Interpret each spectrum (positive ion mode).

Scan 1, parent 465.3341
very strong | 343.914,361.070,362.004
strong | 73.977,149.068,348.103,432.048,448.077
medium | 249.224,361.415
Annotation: Best ion formula, uncertain: C26H50KO4+. This ion alone may not settle the call. Much of the strong signal is not assigned to this ion. Elutes at 3556 s.

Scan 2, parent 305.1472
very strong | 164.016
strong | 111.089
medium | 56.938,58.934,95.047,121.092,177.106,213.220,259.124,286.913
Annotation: Best ion formula, uncertain: C14H22N2NaO4+. This ion alone may not settle the call. Much of the strong signal is not assigned to this ion. Elutes at 3554 s.

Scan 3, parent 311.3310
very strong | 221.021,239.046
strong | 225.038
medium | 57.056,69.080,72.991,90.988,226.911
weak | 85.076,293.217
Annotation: Likely siloxane background ion. A better scan would help confirm this. Elutes at 3555 s.

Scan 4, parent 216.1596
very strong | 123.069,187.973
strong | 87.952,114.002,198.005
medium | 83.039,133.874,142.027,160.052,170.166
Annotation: Best ion formula, uncertain: C11H22NO3+. Much of the strong signal is not assigned to this ion. Elutes at 3555 s.

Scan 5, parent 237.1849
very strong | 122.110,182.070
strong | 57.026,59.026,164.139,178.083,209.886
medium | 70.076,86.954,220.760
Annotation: Best ion formula, uncertain: C15H25O2+. Much of the strong signal is not assigned to this ion. Elutes at 3553 s.

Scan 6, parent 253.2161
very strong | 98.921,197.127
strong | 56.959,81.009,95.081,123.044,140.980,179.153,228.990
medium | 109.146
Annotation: Best ion formula, uncertain: C16H29O2+. Much of the strong signal is not assigned to this ion. Elutes at 3554 s.

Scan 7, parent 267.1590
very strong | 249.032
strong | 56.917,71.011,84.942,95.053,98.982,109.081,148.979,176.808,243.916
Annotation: Best ion formula, uncertain: C15H23O4+. Much of the strong signal is not assigned to this ion. Elutes at 3556 s.

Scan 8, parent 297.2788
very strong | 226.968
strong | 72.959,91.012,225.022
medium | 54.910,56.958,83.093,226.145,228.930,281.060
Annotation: Best ion formula, uncertain: C19H37O2+. Much of the strong signal is not assigned to this ion. Elutes at 3554 s.

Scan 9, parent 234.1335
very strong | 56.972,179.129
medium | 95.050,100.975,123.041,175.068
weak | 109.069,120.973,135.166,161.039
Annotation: Best ion formula, uncertain: C10H20NO5+. A better scan would help confirm this. Much of the strong signal is not assigned to this ion. Elutes at 3556 s.

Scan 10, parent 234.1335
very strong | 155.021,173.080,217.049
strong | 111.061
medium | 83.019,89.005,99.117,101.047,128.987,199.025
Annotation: Best ion formula, uncertain: C10H20NO5+. Much of the strong signal is not assigned to this ion. Elutes at 3554 s.

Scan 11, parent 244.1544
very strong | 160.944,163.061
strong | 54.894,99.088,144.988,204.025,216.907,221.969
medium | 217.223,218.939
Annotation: Best ion formula, uncertain: C12H22NO4+. Much of the strong signal is not assigned to this ion. Elutes at 3556 s.

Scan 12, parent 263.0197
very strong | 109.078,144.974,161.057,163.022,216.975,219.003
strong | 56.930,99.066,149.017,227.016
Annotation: Formula: undetermined. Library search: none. Elutes at 3556 s.

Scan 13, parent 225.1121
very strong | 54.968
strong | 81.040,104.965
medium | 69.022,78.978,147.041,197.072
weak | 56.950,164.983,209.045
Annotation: The ion is C12H17O4+. A better scan would help confirm this. Elutes at 3555 s.

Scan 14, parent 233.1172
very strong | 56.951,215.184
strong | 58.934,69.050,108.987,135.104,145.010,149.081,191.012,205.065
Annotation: Best ion formula, uncertain: C14H17O3+. This ion alone may not settle the call. Much of the strong signal is not assigned to this ion. Elutes at 3554 s.

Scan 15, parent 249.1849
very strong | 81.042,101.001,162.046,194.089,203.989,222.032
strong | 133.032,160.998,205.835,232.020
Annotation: Best ion formula, uncertain: C16H25O2+. Much of the strong signal is not assigned to this ion. Elutes at 3553 s.

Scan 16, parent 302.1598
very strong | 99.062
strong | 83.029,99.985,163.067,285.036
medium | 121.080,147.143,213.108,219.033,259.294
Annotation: The ion is C14H24NO6+. A better scan would help confirm this. Much of the strong signal is not assigned to this ion. Elutes at 3553 s.

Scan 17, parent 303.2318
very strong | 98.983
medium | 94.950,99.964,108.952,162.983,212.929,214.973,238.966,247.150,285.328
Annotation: Best ion formula, uncertain: C20H31O2+. Much of the strong signal is not assigned to this ion. Elutes at 3554 s.

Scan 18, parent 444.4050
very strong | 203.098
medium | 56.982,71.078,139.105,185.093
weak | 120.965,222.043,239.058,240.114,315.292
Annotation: Best ion formula, uncertain: C26H54NO4+. A better scan would help confirm this. Much of the strong signal is not assigned to this ion. Elutes at 3553 s.

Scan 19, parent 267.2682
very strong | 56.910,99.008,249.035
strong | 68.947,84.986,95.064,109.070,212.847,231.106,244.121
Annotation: Formula: undetermined. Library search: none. Elutes at 3555 s.

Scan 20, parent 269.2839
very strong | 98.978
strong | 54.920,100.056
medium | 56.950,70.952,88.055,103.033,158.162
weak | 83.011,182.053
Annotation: Best ion formula, uncertain: C18H37O+. A better scan would help confirm this. Much of the strong signal is not assigned to this ion. Elutes at 3556 s.

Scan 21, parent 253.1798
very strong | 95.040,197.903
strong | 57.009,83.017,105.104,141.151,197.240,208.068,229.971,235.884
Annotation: Formula: undetermined. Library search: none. Elutes at 3555 s.

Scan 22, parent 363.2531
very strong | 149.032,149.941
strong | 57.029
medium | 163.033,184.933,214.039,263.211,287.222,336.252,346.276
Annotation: Best ion formula, uncertain: C22H35O4+. Much of the strong signal is not assigned to this ion. Elutes at 3555 s.

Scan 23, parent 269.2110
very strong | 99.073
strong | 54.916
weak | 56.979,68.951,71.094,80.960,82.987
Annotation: Best ion formula, uncertain: C16H29O3+. This ion alone may not settle the call. Much of the strong signal is not assigned to this ion. Elutes at 3553 s.

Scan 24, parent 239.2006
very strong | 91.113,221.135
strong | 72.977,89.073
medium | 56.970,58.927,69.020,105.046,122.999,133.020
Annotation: Best ion formula, uncertain: C15H27O2+. Much of the strong signal is not assigned to this ion. Elutes at 3553 s.

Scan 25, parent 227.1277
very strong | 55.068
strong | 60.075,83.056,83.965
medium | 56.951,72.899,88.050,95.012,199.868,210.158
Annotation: Best ion formula, uncertain: C12H19O4+. Much of the strong signal is not assigned to this ion. Elutes at 3555 s.

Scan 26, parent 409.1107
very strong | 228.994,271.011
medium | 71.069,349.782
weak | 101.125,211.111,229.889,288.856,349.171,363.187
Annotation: Formula: undetermined. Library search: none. Elutes at 3554 s.

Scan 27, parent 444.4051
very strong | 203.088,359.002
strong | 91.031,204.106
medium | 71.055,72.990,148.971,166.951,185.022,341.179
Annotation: Best ion formula, uncertain: C26H54NO4+. A better scan would help confirm this. Much of the strong signal is not assigned to this ion. Elutes at 3555 s.

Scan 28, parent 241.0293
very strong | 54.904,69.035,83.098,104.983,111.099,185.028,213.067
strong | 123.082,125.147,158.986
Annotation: Best ion formula, uncertain: C12H10NaO2S+. This ion alone may not settle the call. Much of the strong signal is not assigned to this ion. Elutes at 3556 s.

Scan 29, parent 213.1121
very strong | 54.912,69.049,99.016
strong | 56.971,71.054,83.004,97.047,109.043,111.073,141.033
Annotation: Formula: undetermined. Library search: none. Elutes at 3554 s.

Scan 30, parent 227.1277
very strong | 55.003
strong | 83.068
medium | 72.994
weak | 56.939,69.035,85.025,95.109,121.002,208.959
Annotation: The ion is C12H19O4+. A better scan would help confirm this. Much of the strong signal is not assigned to this ion. Elutes at 3553 s.

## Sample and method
Organism or sample type: Homo sapiens
MS platform: Orbitrap Eclipse
Run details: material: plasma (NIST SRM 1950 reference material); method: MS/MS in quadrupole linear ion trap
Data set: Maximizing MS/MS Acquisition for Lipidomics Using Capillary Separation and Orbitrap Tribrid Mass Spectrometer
Keywords: lipidomics, nanoLC, tribrid instrument
